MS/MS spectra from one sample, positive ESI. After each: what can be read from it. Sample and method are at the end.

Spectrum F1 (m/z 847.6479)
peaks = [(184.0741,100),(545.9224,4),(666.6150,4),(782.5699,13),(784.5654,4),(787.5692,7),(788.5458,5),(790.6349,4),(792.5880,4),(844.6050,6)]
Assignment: A weak lead: PC 38:2;O, C46H88NO9P, [M+NH4]+. tR 9.4 min.
Fragment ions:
790.6349 C44H89NO8P+

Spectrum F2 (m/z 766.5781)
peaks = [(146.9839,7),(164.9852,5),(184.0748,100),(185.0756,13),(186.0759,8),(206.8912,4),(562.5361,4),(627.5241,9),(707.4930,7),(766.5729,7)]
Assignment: Tentative composition C44H81NO7P+. Likely class: Glycerophospholipids. tR 9.8 min.
Fragment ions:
146.9839 C4H4O4P+
186.0759 C8H12NO4+
707.4930 C41H72O7P+
766.5729 C44H81NO7P+ precursor

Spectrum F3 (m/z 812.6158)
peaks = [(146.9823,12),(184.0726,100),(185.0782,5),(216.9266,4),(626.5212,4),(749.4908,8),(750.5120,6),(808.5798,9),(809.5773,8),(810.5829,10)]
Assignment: C46H87NO8P+; most likely C46H86NO8P as [M+H]+. No structure assigned. tR 12.0 min.
Fragment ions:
146.9823 C4H4O4P+
184.0726 C5H15NO4P+

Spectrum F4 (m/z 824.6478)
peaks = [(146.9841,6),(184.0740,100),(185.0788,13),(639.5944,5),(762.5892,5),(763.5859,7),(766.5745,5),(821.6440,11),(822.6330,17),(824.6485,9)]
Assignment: Probably PC O-40:4, C48H90NO7P, as [M+H]+. tR 10.2 min.
Fragment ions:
146.9841 C4H4O4P+
766.5745 C44H81NO7P+
824.6485 C48H91NO7P+ precursor

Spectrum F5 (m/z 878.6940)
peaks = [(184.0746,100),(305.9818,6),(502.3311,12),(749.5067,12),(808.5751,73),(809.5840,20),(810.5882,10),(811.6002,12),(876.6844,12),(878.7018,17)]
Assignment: A weak lead: PC O-44:5, C52H96NO7P, [M+H]+. tR 9.3 min.

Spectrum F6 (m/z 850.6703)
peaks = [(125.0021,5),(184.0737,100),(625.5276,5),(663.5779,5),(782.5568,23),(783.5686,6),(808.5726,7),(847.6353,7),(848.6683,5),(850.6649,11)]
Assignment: Tentative composition C50H93NO7P+. tR 8.9 min.
Fragment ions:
625.5276 C38H74O4P+
850.6649 C50H93NO7P+ precursor

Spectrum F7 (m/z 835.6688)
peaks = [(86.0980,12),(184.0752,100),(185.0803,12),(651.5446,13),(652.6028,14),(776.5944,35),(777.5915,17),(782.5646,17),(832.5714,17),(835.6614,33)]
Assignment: C49H92N2O6P+; most likely C49H91N2O6P as [M+H]+. No structure assigned. tR 7.8 min.
Fragment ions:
86.0980 C5H12N+
652.6028 C44H78NO2+
776.5944 C46H83NO6P+
777.5915 C45H82N2O6P+
835.6614 C49H92N2O6P+ precursor

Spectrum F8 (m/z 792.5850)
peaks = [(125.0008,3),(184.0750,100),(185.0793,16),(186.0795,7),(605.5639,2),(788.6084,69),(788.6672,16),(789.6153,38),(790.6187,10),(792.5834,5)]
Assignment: C46H83NO7P+; most likely C46H82NO7P as [M+H]+. No structure assigned. Much of the strong signal is not assigned to this ion. tR 8.3 min.

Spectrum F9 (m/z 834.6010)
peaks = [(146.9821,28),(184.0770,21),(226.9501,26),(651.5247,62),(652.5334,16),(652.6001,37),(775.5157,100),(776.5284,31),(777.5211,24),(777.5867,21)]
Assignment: Tentative composition C48H85NO8P+. Likely class: Glycerophospholipids. tR 12.1 min.
Fragment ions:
146.9821 C4H4O4P+
184.0770 C12H10NO+
776.5284 C44H75NO8P+
777.5867 C46H82O7P+

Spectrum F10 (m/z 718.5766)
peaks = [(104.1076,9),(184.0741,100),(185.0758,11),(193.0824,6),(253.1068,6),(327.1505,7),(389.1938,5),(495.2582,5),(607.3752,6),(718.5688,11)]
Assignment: Probably PC O-32:1, C40H80NO7P, as [M+H]+. tR 10.0 min.
Fragment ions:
104.1076 C5H14NO+
718.5688 C40H81NO7P+ precursor

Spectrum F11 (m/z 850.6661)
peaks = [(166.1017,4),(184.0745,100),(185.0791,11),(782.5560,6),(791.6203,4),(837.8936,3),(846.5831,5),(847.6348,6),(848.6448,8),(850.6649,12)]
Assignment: C50H93NO7P+; most likely C50H92NO7P as [M+H]+. No structure assigned. tR 9.9 min.

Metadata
Instrument: maXis
Run type: blank
Title: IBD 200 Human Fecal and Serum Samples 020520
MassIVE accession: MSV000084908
